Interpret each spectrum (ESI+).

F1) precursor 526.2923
strong (>30%): 79.0550 [C6H7+] 81.0705 [C6H9+] 91.0549 [C7H7+] 93.0705 [C7H9+] 95.0861 [C7H11+] 105.0704 [C8H9+] 107.0859 [C8H11+] 119.0858 [C9H11+] 133.1012 [C10H13+] 385.2746 [C25H37O3+]
-> Best ion formula, uncertain: C27H45NO7P+. (p = 0.81). Elutes at 598 s.

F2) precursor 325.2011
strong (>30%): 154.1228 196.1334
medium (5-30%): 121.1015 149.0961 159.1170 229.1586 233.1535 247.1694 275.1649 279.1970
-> The ion is C18H29O5+. A better scan would help confirm this. Much of the strong signal is not assigned to this ion. Elutes at 599 s.

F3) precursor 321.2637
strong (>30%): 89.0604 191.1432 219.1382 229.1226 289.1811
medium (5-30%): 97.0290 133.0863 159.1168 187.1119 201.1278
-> The ion is C17H37O5+. A better scan would help confirm this. Elutes at 602 s.

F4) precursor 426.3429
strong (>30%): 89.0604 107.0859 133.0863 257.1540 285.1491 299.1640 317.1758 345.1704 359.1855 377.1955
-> Tentatively CCCCCCCCCOCCOCCOCCOCCOCCOCCO or a related isomer (C21H44O7, [M+NH4]+). Elutes at 602 s.

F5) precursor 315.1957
strong (>30%): 283.1334 315.1961 [precursor]
medium (5-30%): 107.0860 [C8H11+] 157.1014 [C12H13+] 159.1168 [C12H15+] 185.0962 [C13H13O+] 213.1281 [C15H17O+] 241.1227 [C16H17O2+] 255.1384 [C17H19O2+] 255.1748 [C18H23O+]
-> The ion is C20H27O3+. (p = 1.00). Elutes at 603 s.

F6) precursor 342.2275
strong (>30%): 209.1172 [C12H17O3+] 237.1122 269.1384 [C14H21O5+] 325.2014 [C18H29O5+]
medium (5-30%): 142.1589 153.0541 233.1536 [C15H21O2+] 282.1532 293.1751 [C17H25O4+]
weak (<5%): 95.0860 [C7H11+]
-> Ion C18H32NO5+, likely [M+NH4]+ of C18H28O5; structure open. (p = 0.92). Elutes at 605 s.

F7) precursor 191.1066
strong (>30%): 109.0651 [C7H9O+] 131.0858 [C10H11+] 135.0807 [C9H11O+] 150.0268 191.1068 [precursor]
medium (5-30%): 105.0703 [C8H9+] 107.0858 [C8H11+] 133.1014 [C10H13+] 145.1016 [C11H13+] 149.0232
-> The ion is C12H15O2+. (p = 1.00). Elutes at 606 s.

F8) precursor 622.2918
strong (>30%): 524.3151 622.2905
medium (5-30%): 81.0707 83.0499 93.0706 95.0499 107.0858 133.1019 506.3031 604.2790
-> Formula candidates: C35H45NO7P+ (95% of fragment height). Neutral losses: H3PO4 to 524.3151. Fragments with one fitting formula: 133.1019 C10H13+, 107.0858 C8H11+, 95.0499 C6H7O+, 93.0706 C7H9+, 83.0499 C5H7O+, 81.0707 C6H9+. Elutes at 611 s.

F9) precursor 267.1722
strong (>30%): 98.9847 [H4O4P+]
medium (5-30%): 155.0469 [C4H12O4P+] 207.1016 235.0965 235.1694
weak (<5%): 179.1069 207.1746
-> Tentatively Tributyl phosphate, CCCCOP(=O)(OCCCC)OCCCC (C12H27O4P, [M+H]+). Class: Organic phosphoric acids and derivatives. (p = 0.62). Elutes at 615 s.
Candidates for C12H27O4P [M+H]+, with the chance of each: Tributyl phosphate, CCCCOP(=O)(OCCCC)OCCCC: 62% | Triisobutyl phosphate, CC(C)COP(=O)(OCC(C)C)OCC(C)C: 8% | other: 30%

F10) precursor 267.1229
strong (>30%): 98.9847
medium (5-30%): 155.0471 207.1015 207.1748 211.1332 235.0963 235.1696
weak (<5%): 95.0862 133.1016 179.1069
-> Ion C14H19O5+, likely [M+H]+ of C14H18O5; structure open. Much of the strong signal is not assigned to this ion. Elutes at 615 s.

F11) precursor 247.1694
strong (>30%): 124.0872 145.1013 [C11H13+] 159.1169 [C12H15+] 201.1640 [C15H21+] 247.1694 [precursor]
medium (5-30%): 89.0603 117.0550 191.1068 [C12H15O2+] 205.1224 [C13H17O2+] 219.1746 [C15H23O+]
-> The ion is C16H23O2+. (p = 1.00). Elutes at 621 s.

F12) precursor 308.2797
strong (>30%): 89.0603 151.0966 [C6H15O4+]
medium (5-30%): 85.1018 [C6H13+] 107.0707 [C4H11O3+] 133.0861 291.2530 [C16H35O4+]
-> Tentatively 2-[2-(2-decoxyethoxy)ethoxy]ethanol, CCCCCCCCCCOCCOCCOCCO or a related isomer (C16H34O4, [M+NH4]+). Class: Organooxygen compounds. (p = 0.56). Elutes at 622 s.
Candidates for C16H34O4 [M+NH4]+, with the chance of each: 2-[2-(2-decoxyethoxy)ethoxy]ethanol, CCCCCCCCCCOCCOCCOCCO: 56% | 2-[2-[2-(8-methylnonoxy)ethoxy]ethoxy]ethanol, CC(C)CCCCCCCOCCOCCOCCO: 11% | other: 33%

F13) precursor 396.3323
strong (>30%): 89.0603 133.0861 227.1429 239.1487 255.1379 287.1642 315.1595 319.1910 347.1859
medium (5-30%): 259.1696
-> Best ion formula, uncertain: C20H46NO6+. Elutes at 622 s.

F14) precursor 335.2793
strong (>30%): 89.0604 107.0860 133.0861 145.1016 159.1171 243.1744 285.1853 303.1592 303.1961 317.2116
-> Best ion formula, uncertain: C18H39O5+. Elutes at 622 s.

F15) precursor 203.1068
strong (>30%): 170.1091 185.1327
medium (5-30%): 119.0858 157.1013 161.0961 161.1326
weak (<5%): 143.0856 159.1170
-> The ion is C13H15O2+. Elutes at 623 s.

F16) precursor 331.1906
strong (>30%): 95.0861 [C7H11+] 109.1015 [C8H13+] 151.0756 [C9H11O2+] 169.1039 170.1082 179.0704 [C10H11O3+] 239.1432 [C17H19O+] 271.1691 299.1641 331.1902 [precursor]
-> The ion is C20H27O4+. (p = 1.00). Elutes at 625 s.

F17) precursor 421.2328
strong (>30%): 146.9820 [C2H5NaO4P+] 321.1447 [C12H27NaO6P+] 421.2340 [precursor]
medium (5-30%): 95.0862 [C7H11+] 105.0704 [C8H9+] 107.0858 [C8H11+] 119.0857 [C9H11+] 121.1017 [C9H13+] 133.1010 [C10H13+] 221.0558 [C6H15NaO5P+]
-> Tentatively Tri(butoxyethyl)phosphate, CCCCOCCOP(=O)(OCCOCCCC)OCCOCCCC (C18H39O7P, [M+Na]+). A better scan would help confirm this. (p = 0.57). Elutes at 626 s.
Candidates for C18H39O7P [M+Na]+, with the chance of each: Tri(butoxyethyl)phosphate, CCCCOCCOP(=O)(OCCOCCCC)OCCOCCCC: 57% | other: 43%

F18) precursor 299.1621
strong (>30%): 197.1322 [C15H17+] 211.1484 [C16H19+] 225.1276 [C16H17O+] 239.1431 [C17H19O+] 253.1952 267.1383 [C18H19O2+] 299.1642 [precursor]
medium (5-30%): 95.0862 [C7H11+] 119.0856 [C9H11+] 183.1166 [C14H15+]
-> Best ion formula, uncertain: C19H23O3+. (p = 0.64). Elutes at 626 s.

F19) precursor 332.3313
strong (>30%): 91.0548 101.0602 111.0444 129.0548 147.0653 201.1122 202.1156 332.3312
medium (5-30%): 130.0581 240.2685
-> Best ion formula, uncertain: C23H42N+. Much of the strong signal is not assigned to this ion. Elutes at 627 s.

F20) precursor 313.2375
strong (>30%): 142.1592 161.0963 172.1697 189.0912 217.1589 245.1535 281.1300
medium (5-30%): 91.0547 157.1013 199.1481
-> The ion is C18H33O4+. A better scan would help confirm this. Elutes at 628 s.

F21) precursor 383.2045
strong (>30%): 81.0705 [C6H9+] 105.0704 [C8H9+] 107.0856 [C8H11+] 109.1018 [C8H13+] 119.0858 [C9H11+] 121.1016 [C9H13+] 133.1014 [C10H13+] 159.1169 [C12H15+] 323.1639 323.2014
-> [M+Na]+ of C18H32O7; probably Tributyl citrate, CCCCOC(=O)CC(O)(CC(=O)OCCCC)C(=O)OCCCC or a near isomer. Class: Carboxylic acids and derivatives. This ion alone may not settle the call. (p = 0.82). Elutes at 633 s.

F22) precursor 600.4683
strong (>30%): 89.0603 [C4H9O2+] 133.0861 [C6H13O3+]
medium (5-30%): 87.0447 [C4H7O2+] 177.1123 [C8H17O4+] 415.2539 [C18H39O10+]
weak (<5%): 221.1383 283.1752 371.2276
-> [M+NH4]+ of C30H62O10; probably Polidocanol, CCCCCCCCCCCCOCCOCCOCCOCCOCCOCCOCCOCCOCCO or a near isomer. Class: Organooxygen compounds. (p = 0.86). Elutes at 634 s.
Candidates for C30H62O10 [M+NH4]+, with the chance of each: Polidocanol, CCCCCCCCCCCCOCCOCCOCCOCCOCCOCCOCCOCCOCCO: 86% | other: 14%

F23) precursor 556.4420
strong (>30%): 89.0602 [C4H9O2+] 133.0859 [C6H13O3+] 371.2273
medium (5-30%): 177.1121 [C8H17O4+]
weak (<5%): 87.0446 [C4H7O2+] 221.1381 283.1749 327.2010
-> [M+NH4]+ of C28H58O9; probably Octaethylene glycol monododecyl ether, CCCCCCCCCCCCOCCOCCOCCOCCOCCOCCOCCOCCO or a near isomer. Class: Organooxygen compounds. (p = 0.75). Elutes at 634 s.
Candidates for C28H58O9 [M+NH4]+, with the chance of each: Octaethylene glycol monododecyl ether, CCCCCCCCCCCCOCCOCCOCCOCCOCCOCCOCCOCCO: 75% | other: 25%

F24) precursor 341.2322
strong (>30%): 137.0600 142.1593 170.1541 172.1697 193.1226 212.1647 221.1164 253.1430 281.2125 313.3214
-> Ion C19H33O5+, likely [M+H]+ of C19H32O5; structure open. Elutes at 635 s.

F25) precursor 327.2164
strong (>30%): 89.0603 99.0922 100.0762 133.0862 207.1018 263.1643 [C16H23O3+] 268.2639 295.1909 [C17H27O4+]
medium (5-30%): 179.1066 [C11H15O2+] 295.2268
-> Best ion formula, uncertain: C18H31O5+. (p = 0.75). Elutes at 636 s.

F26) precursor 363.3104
strong (>30%): 89.0603 133.0861 195.1229 [C8H19O5+]
medium (5-30%): 107.0707 [C4H11O3+] 151.0966 [C6H15O4+] 177.1123
-> Tentatively 3,6,9,12-Tetraoxatetracosan-1-ol, CCCCCCCCCCCCOCCOCCOCCOCCO or a related isomer (C20H42O5, [M+H]+). Class: Organooxygen compounds. (p = 0.50). Elutes at 638 s.
Candidates for C20H42O5 [M+H]+, with the chance of each: 3,6,9,12-Tetraoxatetracosan-1-ol, CCCCCCCCCCCCOCCOCCOCCOCCO: 50% | 2-[2-[2-(2-dodecan-2-yloxyethoxy)ethoxy]ethoxy]ethanol, CCCCCCCCCCC(C)OCCOCCOCCOCCO: 8% | other: 42%

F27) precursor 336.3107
strong (>30%): 89.0602 151.0965 [C6H15O4+]
medium (5-30%): 133.0860
weak (<5%): 107.0706 [C4H11O3+]
-> [M+NH4]+ of C18H38O4; probably Triethylene Glycol Monododecyl Ether, CCCCCCCCCCCCOCCOCCOCCO or a near isomer. Class: Organooxygen compounds. (p = 0.71). Elutes at 638 s.
Candidates for C18H38O4 [M+NH4]+, with the chance of each: Triethylene Glycol Monododecyl Ether, CCCCCCCCCCCCOCCOCCOCCO: 71% | 2-[2-[2-(10-methylundecoxy)ethoxy]ethoxy]ethanol, CC(C)CCCCCCCCCOCCOCCOCCO: 6% | 2-[2-[2-(3-methylundecoxy)ethoxy]ethoxy]ethanol, CCCCCCCCC(C)CCOCCOCCOCCO: 5% | 2-[2-[2-(9-methylundecoxy)ethoxy]ethoxy]ethanol, CCC(C)CCCCCCCCOCCOCCOCCO: 4% | 2-[2-[2-(5-methylundecoxy)ethoxy]ethoxy]ethanol, CCCCCCC(C)CCCCOCCOCCOCCO: 3% | other: 11%

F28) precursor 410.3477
strong (>30%): 89.0603 133.0862
medium (5-30%): 85.1019 [C6H13+] 177.1124 239.1491 [C10H23O6+] 393.3214 [C21H45O6+]
weak (<5%): 97.1018 151.0969 [C6H15O4+] 195.1229 [C8H19O5+] 243.2319
-> Tentatively 2-[2-[2-[2-(2-undecoxyethoxy)ethoxy]ethoxy]ethoxy]ethanol, CCCCCCCCCCCOCCOCCOCCOCCOCCO or a related isomer (C21H44O6, [M+NH4]+). Class: Organooxygen compounds. (p = 0.66). Elutes at 638 s.
Candidates for C21H44O6 [M+NH4]+, with the chance of each: 2-[2-[2-[2-(2-undecoxyethoxy)ethoxy]ethoxy]ethoxy]ethanol, CCCCCCCCCCCOCCOCCOCCOCCOCCO: 66% | CC(C)CCCCCCCCOCCOCCOCCOCCOCCO: 5% | other: 29%

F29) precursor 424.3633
strong (>30%): 89.0603 133.0861 239.1490 [C10H23O6+]
medium (5-30%): 151.0966 [C6H15O4+] 177.1123 195.1228 [C8H19O5+]
weak (<5%): 85.1018
-> [M+NH4]+ of C22H46O6; probably Laureth-5, CCCCCCCCCCCCOCCOCCOCCOCCOCCO or a near isomer. Class: Organooxygen compounds. (p = 0.78). Elutes at 639 s.
Candidates for C22H46O6 [M+NH4]+, with the chance of each: Laureth-5, CCCCCCCCCCCCOCCOCCOCCOCCOCCO: 49% | CCCCCCCCCCC(C)OCCOCCOCCOCCOCCO: 17% | CCCCCCCCCC(CC)OCCOCCOCCOCCOCCO: 9% | CCCCCCCC(CCCC)OCCOCCOCCOCCOCCO: 4% | other: 21%

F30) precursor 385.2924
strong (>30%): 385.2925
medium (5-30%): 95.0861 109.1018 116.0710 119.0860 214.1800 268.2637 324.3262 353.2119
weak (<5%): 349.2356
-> Best ion formula, uncertain: C20H42NaO5+. This ion alone may not settle the call. Elutes at 639 s.

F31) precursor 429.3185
strong (>30%): 429.3185 [precursor]
medium (5-30%): 93.0704 [C7H9+] 95.0861 [C7H11+] 107.0861 [C8H11+] 109.1016 [C8H13+] 119.0858 [C9H11+] 121.1016 [C9H13+] 133.1013 [C10H13+] 159.1173 [C12H15+] 397.2444
-> Tentatively Laureth-5, CCCCCCCCCCCCOCCOCCOCCOCCOCCO or a related isomer (C22H46O6, [M+Na]+). This ion alone may not settle the call. (p = 0.53). Elutes at 640 s.

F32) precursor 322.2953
strong (>30%): 89.0603 151.0967 [C6H15O4+]
medium (5-30%): 85.1018 [C6H13+] 107.0708 [C4H11O3+] 133.0862 305.2690 [C17H37O4+]
-> Tentatively 2-[2-(2-undecoxyethoxy)ethoxy]ethanol, CCCCCCCCCCCOCCOCCOCCO or a related isomer (C17H36O4, [M+NH4]+). Class: Organooxygen compounds. (p = 0.69). Elutes at 640 s.
Candidates for C17H36O4 [M+NH4]+, with the chance of each: 2-[2-(2-undecoxyethoxy)ethoxy]ethanol, CCCCCCCCCCCOCCOCCOCCO: 69% | 2-[2-[2-(9-methyldecoxy)ethoxy]ethoxy]ethanol, CC(C)CCCCCCCCOCCOCCOCCO: 7% | other: 24%

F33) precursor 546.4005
strong (>30%): 89.0603 121.0652 [C8H9O+] 133.0860 165.0910 [C10H13O2+] 291.2327 [C19H31O2+]
medium (5-30%): 93.0705 [C7H9+] 119.0857 [C9H11+] 147.0807 [C10H11O+] 149.0961 [C10H13O+] 247.2062 [C17H27O+]
-> Tentatively CCCCCCCCCc1ccc(OCCOCCOCCOCCOCCOCCOCCO)cc1 or a related isomer (C29H52O8, [M+NH4]+). (p = 0.52). Elutes at 641 s.
Candidates for C29H52O8 [M+NH4]+, with the chance of each: CCCCCCCCCc1ccc(OCCOCCOCCOCCOCCOCCOCCO)cc1: 23% | CCCCCCC(C)(C)c1ccc(OCCOCCOCCOCCOCCOCCOCCO)cc1: 11% | CCCCCCCCCc1ccccc1OCCOCCOCCOCCOCCOCCOCCO: 5% | CCC(C)CCC(CC)c1ccc(OCCOCCOCCOCCOCCOCCOCCO)cc1: 4% | other: 57%

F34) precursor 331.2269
strong (>30%): 271.2060 [C19H27O+] 299.2002 331.2259 [precursor]
medium (5-30%): 109.1015 [C8H13+] 119.0858 [C9H11+] 123.1171 [C9H15+] 201.1276 [C14H17O+] 257.1903 [C18H25O+] 271.1700 [C18H23O2+] 299.1654
-> The ion is C21H31O3+. (p = 1.00). Elutes at 642 s.

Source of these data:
Source given for the study: environmental samples
Acquired on: Q Exactive
Preparation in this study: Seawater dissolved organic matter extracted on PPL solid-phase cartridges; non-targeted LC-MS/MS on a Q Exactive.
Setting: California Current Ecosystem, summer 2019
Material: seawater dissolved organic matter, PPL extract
Extract: PPL solid-phase extraction
Dataset: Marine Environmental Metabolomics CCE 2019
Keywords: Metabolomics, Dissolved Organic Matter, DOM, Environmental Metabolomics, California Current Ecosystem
